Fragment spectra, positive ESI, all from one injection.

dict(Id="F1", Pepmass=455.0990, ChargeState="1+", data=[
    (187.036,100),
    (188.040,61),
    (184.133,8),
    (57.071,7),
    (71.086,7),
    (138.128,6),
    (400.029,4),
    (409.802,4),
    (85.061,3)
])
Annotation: No formula scored well. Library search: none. Retention 611 s.

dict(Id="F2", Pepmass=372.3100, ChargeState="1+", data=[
    (283.262,100,"C18H35O2+ (C3H7NO2 lost)"),
    (356.212,83),
    (71.086,22,"C5H11+"),
    (57.071,21,"C4H9+"),
    (344.174,20),
    (86.097,19,"C5H12N+"),
    (106.087,19,"C4H12NO2+"),
    (73.029,19,"C3H5O2+"),
    (184.073,18),
    (95.086,13,"C7H11+"),
    (116.071,13,"C5H10NO2+"),
    (88.076,12,"C4H10NO+"),
    (318.892,11),
    (133.037,11)
])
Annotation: Best ion formula, uncertain: C21H42NO4+. Retention 492 s.

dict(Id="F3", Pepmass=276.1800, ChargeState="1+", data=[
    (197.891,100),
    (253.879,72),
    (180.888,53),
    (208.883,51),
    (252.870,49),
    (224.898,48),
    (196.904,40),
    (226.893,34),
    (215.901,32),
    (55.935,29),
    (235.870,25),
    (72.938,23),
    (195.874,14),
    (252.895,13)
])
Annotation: Reads as inorganic or metal-containing ion. Retention 121 s.

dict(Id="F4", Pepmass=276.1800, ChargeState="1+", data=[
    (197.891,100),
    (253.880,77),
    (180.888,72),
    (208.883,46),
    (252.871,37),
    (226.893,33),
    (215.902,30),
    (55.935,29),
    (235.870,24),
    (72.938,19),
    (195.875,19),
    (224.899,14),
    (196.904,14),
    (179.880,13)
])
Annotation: Reads as inorganic or metal-containing ion. Retention 45 s.

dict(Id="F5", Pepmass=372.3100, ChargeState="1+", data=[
    (283.263,100,"C18H35O2+ (C3H7NO2 lost)"),
    (356.212,53),
    (344.175,20),
    (73.029,18,"C3H5O2+"),
    (57.071,14,"C4H9+"),
    (89.060,7),
    (133.086,6),
    (71.086,6,"C5H11+"),
    (355.195,4),
    (69.071,4,"C5H9+"),
    (204.092,4),
    (55.055,4),
    (327.201,3),
    (339.969,3)
])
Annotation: Best ion formula, uncertain: C21H42NO4+. The call may need more than this one scan. Retention 606 s.

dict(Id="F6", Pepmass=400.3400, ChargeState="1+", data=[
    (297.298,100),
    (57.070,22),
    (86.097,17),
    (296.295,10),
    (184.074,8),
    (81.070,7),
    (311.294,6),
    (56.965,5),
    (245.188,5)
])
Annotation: Composition C23H46NO4+; not identified further. This scan alone may not settle the call. Retention 390 s.

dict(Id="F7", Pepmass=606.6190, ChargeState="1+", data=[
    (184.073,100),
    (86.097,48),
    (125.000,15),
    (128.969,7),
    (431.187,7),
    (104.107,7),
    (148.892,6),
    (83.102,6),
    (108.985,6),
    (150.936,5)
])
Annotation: No formula scored well. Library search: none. Retention 402 s.

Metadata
Mass spectrometer: Q Exactive
Sample: run type: blank; method: polar-C18, positive PRM, Q Exactive Plus
Title: Massive UTEP BB Pos PRM 04192019
MassIVE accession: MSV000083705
